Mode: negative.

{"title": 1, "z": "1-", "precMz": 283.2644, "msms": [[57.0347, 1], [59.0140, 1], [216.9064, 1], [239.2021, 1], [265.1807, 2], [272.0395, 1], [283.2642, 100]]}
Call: Ion formula C18H35O2-; adduct and structure open. A better scan would help confirm this. Observed at 14.9 min. Collision energy 28.

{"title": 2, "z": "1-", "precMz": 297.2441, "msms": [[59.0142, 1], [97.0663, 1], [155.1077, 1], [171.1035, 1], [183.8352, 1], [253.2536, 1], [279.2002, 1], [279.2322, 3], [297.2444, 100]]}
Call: Ion formula C18H33O3-; adduct and structure open. Likely class: Fatty Acyls. Observed at 14.9 min. Collision energy 28.
Peak formulas, by exact mass: 59.0142 C2H3O2-; 97.0663 C6H9O-; 155.1077 C9H15O2- (loss of C9H18O); 171.1035 C9H15O3- (loss of C9H18); 253.2536 C17H33O- (loss of CO2); 297.2444 C18H33O3- (precursor)

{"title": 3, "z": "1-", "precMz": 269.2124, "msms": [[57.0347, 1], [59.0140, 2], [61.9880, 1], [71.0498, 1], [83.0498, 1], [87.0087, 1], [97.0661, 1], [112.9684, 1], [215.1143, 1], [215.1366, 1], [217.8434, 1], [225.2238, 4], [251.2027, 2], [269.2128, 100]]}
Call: Ion formula C16H29O3-; adduct and structure open. Observed at 15.0 min. Collision energy 28.

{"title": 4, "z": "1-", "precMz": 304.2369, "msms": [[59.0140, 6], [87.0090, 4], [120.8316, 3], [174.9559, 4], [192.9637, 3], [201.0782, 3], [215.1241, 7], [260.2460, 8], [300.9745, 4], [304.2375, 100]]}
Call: Ion formula C20H31O2-; adduct and structure open. The selected precursor is its M+1 isotope peak. Observed at 14.7 min. Collision energy 28.

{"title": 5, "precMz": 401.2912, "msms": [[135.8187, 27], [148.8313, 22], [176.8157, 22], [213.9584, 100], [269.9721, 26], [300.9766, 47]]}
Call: Best ion formula, uncertain: C22H41O6-. Much of the strong signal is not assigned to this ion. The spectrum may be mixed. Observed at 15.0 min. Collision energy 28.

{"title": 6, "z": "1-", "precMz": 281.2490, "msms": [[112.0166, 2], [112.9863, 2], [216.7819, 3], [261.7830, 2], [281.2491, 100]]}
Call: Ion formula C18H33O2-; adduct and structure open. Observed at 14.5 min. Collision energy 28.

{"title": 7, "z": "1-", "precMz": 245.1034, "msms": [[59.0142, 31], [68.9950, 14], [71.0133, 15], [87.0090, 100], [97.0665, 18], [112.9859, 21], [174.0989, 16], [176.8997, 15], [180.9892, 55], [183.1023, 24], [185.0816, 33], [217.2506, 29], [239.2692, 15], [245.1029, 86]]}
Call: Ion formula C11H17O6-; adduct and structure open. A better scan would help confirm this. Observed at 14.5 min. Collision energy 28.
Peak formulas, by exact mass: 59.0142 C2H3O2- (loss of C9H14O4); 71.0133 C3H3O2- (loss of C8H14O4); 87.0090 C3H3O3- (loss of C8H14O3); 97.0665 C6H9O- (loss of C5H8O5); 183.1023 C10H15O3- (loss of CH2O3); 185.0816 C9H13O4- (loss of C2H4O2); 245.1029 C11H17O6- (precursor)

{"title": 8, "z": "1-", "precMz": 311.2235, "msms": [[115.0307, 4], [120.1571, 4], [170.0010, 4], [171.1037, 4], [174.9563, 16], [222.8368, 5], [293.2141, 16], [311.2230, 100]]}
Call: Best ion formula, uncertain: C18H31O4-. The spectrum may be mixed. Observed at 14.8 min. Collision energy 28.

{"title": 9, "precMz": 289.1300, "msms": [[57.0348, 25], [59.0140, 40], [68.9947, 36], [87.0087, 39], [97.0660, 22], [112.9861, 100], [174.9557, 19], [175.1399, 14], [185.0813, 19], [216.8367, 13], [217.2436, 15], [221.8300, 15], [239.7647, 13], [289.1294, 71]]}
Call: Ion formula C13H21O7-; adduct and structure open. A better scan would help confirm this. Observed at 14.5 min. Collision energy 28.

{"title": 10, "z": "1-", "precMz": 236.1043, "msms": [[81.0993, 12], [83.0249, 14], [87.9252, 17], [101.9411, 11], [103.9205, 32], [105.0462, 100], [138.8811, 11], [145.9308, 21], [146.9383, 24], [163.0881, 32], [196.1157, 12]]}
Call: Fragments with one fitting formula: 105.0462 C6H5N2-, 83.0249 C3H3N2O-. The spectrum may be mixed. Observed at 14.5 min. Collision energy 28.

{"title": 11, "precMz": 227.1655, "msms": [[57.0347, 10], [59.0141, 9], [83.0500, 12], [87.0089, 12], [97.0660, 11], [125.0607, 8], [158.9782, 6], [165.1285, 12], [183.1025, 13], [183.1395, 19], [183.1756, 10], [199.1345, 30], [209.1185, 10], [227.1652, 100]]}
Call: Best ion formula, uncertain: C13H23O3-. The spectrum may be mixed. Observed at 14.8 min. Collision energy 28.
Peak formulas, by exact mass: 57.0347 C3H5O- (loss of C10H18O2); 59.0141 C2H3O2- (loss of C11H20O); 83.0500 C5H7O- (loss of C8H16O2); 87.0089 C3H3O3- (loss of C10H20); 97.0660 C6H9O- (loss of C7H14O2); 125.0607 C7H9O2- (loss of C6H14O); 165.1285 C11H17O- (loss of C2H6O2); 183.1025 C10H15O3- (loss of C3H8); 183.1395 C11H19O2- (loss of C2H4O); 183.1756 C12H23O- (loss of CO2); 199.1345 C11H19O3- (loss of C2H4); 227.1652 C13H23O3- (precursor)

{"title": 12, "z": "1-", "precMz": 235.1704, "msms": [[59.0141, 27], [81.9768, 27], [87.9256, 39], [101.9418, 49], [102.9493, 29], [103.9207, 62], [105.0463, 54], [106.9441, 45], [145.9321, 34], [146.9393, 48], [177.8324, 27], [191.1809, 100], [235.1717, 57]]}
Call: Best ion formula, uncertain: C15H23O2-. Much of the strong signal is not assigned to this ion. Observed at 15.0 min. Collision energy 28.

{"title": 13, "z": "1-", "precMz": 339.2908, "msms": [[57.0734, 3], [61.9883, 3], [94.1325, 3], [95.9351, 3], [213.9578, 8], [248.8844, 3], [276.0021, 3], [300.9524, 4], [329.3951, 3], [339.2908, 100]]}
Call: Best ion formula, uncertain: C21H39O3-. The spectrum may be mixed. Observed at 15.0 min. Collision energy 28.

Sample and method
Organism or sample type: Mus musculus
Mass spectrometer: Thermo Q Exactive HF hybrid Orbitrap
Sample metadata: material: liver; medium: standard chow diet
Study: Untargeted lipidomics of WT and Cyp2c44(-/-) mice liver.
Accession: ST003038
